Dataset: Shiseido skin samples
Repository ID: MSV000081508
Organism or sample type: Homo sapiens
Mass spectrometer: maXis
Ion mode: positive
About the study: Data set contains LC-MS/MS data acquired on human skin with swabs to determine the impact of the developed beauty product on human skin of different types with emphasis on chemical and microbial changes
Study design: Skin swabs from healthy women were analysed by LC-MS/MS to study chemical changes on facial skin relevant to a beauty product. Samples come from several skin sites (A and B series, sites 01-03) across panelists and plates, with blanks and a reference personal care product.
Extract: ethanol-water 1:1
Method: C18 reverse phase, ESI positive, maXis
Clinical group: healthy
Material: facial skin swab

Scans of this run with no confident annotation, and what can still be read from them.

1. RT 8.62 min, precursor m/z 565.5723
90.8730 0.03 | 174.0290 0.03 | 177.1633 0.05 = C13H21+
183.2101 0.04 = C13H27+ | 208.9082 0.02 | 231.1328 0.02
281.2954 0.12 = C18H37N2+ | 282.2787 0.49 = C18H36NO+ | 283.2807 0.13
284.2862 0.04 | 299.3055 0.09 = C18H39N2O+ | 300.3112 0.06
309.3320 0.22 | 310.3105 0.48 = C20H40NO+ | 310.3620 0.03
311.3112 0.13 | 327.3329 0.13 | 365.8173 0.05
396.7797 0.03 | 397.2190 0.03 | 441.2964 0.03
455.8006 0.04 | 473.8812 0.02 | 522.8585 0.03
530.3376 0.02 | 547.4784 0.02 | 547.5488 0.02
562.5267 0.03 | 565.5677 1.00 = C36H73N2O2+ precursor
-> Likely N-[2-(hexadecanoylamino)ethyl]octadecanamide, CCCCCCCCCCCCCCCCCC(=O)NCCNC(=O)CCCCCCCCCCCCCCC or a close isomer (C36H72N2O2, [M+H]+). A better scan would help confirm this.
Ranked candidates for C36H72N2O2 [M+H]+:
- N-[2-(hexadecanoylamino)ethyl]octadecanamide, CCCCCCCCCCCCCCCCCC(=O)NCCNC(=O)CCCCCCCCCCCCCCC (74%)
- none of these (26%)

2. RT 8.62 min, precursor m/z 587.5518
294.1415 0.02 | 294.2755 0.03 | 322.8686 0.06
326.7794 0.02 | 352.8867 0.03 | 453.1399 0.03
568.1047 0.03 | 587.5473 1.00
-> Composition C36H72N2NaO2+; not identified further. This ion alone may not settle the call.

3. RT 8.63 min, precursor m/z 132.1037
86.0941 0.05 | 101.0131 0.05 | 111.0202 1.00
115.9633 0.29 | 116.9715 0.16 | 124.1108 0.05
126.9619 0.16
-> Tentative composition C6H14NO2+. A better scan would help confirm this. Some main peaks are unassigned, so the spectrum may be mixed.

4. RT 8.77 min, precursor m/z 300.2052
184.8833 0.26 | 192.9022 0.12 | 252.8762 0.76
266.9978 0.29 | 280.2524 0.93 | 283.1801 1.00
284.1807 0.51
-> Tentative composition C12H30NO7+. A better scan would help confirm this.

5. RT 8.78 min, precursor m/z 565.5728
83.0838 0.06 = C6H11+ | 190.9015 0.04 | 207.0561 0.06
216.9250 0.05 | 281.2906 0.10 | 282.2799 0.58 = C18H36NO+
283.2861 0.12 | 284.2869 0.05 | 284.7542 0.04
284.8145 0.03 | 309.3271 0.19 = C20H41N2+ | 310.3129 1.00 = C20H40NO+
311.3189 0.26 | 327.3383 0.12 = C20H43N2O+ | 328.3399 0.06
352.8004 0.04 | 402.7484 0.04 | 549.2936 0.06
565.5643 0.87 = C36H73N2O2+ precursor
-> Likely N-[2-(hexadecanoylamino)ethyl]octadecanamide, CCCCCCCCCCCCCCCCCC(=O)NCCNC(=O)CCCCCCCCCCCCCCC or a close isomer (C36H72N2O2, [M+H]+).
Ranked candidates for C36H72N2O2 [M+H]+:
- N-[2-(hexadecanoylamino)ethyl]octadecanamide, CCCCCCCCCCCCCCCCCC(=O)NCCNC(=O)CCCCCCCCCCCCCCC (71%)
- none of these (29%)

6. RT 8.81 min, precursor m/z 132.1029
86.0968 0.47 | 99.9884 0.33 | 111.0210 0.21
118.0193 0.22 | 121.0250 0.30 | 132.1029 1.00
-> C6H14NO2+; most likely C6H13NO2 as [M+H]+. No structure assigned.

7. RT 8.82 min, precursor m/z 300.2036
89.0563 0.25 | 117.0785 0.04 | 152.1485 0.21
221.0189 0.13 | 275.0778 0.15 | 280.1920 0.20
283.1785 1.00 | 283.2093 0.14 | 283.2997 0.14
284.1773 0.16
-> Mass differences fit NH3 to 283.1785.

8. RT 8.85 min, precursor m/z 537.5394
133.0885 0.03 | 150.0983 0.03 | 188.1013 0.03
281.2929 0.10 = C18H37N2+ | 282.2804 1.00 = C18H36NO+ | 283.2798 0.24
299.3026 0.19 = C18H39N2O+ | 300.3149 0.05 | 313.3061 0.04
477.3257 0.03 | 535.4719 0.04 | 537.5344 0.45 = C34H69N2O2+ precursor
-> Tentatively N-[2-(hexadecanoylamino)ethyl]hexadecanamide, CCCCCCCCCCCCCCCC(=O)NCCNC(=O)CCCCCCCCCCCCCCC or a related isomer (C34H68N2O2, [M+H]+). Likely class: Fatty Acyls. A better scan would help confirm this.
Ranked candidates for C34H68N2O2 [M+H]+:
- N-[2-(hexadecanoylamino)ethyl]hexadecanamide, CCCCCCCCCCCCCCCC(=O)NCCNC(=O)CCCCCCCCCCCCCCC (59%)
- none of these (41%)

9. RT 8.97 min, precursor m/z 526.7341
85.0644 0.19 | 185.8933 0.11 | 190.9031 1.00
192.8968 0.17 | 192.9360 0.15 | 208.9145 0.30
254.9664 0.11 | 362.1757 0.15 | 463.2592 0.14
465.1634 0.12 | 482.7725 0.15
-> Likely inorganic or metal-containing ion. A better scan would help confirm this.

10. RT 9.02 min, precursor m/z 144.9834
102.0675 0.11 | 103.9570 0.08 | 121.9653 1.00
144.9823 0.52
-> Tentative composition C5H2N2NaS+. Some main peaks are unassigned, so the spectrum may be mixed.

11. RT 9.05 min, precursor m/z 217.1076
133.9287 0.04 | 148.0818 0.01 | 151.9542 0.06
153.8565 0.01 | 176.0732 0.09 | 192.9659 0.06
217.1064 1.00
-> Likely inorganic or metal-containing ion. A better scan would help confirm this.

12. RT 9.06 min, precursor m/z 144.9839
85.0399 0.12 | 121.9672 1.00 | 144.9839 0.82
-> Tentative composition C5H2N2NaS+. Some main peaks are unassigned, so the spectrum may be mixed.

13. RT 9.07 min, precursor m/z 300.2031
89.0712 0.25 | 239.1466 0.14 = C10H23O6+ (C2H7NO lost) | 270.1572 0.22 = C10H24NO7+ (C2H6 lost)
283.1762 1.00 = C12H27O7+ (NH3 lost) | 284.1820 0.33
-> Tentative composition C12H30NO7+. A better scan would help confirm this.

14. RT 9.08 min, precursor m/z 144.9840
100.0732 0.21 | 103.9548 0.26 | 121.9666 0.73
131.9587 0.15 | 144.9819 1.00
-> Tentative composition C5H2N2NaS+. A better scan would help confirm this. Some main peaks are unassigned, so the spectrum may be mixed.

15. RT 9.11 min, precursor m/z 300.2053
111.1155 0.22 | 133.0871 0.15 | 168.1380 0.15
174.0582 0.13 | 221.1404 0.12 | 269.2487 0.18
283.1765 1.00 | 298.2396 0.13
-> Tentative formulas, best first: C16H27N3NaO+, score 0.10. Mass differences fit NH3 to 283.1765. Fragments with one fitting formula: 111.1155 C8H15+.

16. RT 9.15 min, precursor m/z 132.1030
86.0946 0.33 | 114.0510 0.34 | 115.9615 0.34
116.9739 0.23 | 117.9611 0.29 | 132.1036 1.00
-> Composition C6H14NO2+; not identified further. A better scan would help confirm this.
